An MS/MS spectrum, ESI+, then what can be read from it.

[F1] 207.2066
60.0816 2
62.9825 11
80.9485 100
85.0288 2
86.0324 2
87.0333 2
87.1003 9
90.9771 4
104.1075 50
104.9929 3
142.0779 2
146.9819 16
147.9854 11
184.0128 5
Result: Ion formula probably C10H27N2O2+. This spectrum alone may not be enough to confirm it. Much of the strong signal is not assigned to this ion. Observed at 18 s.

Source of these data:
Source: Mus musculus
Mass spectrometer: Q Exactive Plus
Method: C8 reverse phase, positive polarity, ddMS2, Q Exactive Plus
Material: lung tissue
Treatment: uninfected control
Latitude and longitude as deposited: 35.19 N, 97.44 W
Extract: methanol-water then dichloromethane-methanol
Health: healthy
Project: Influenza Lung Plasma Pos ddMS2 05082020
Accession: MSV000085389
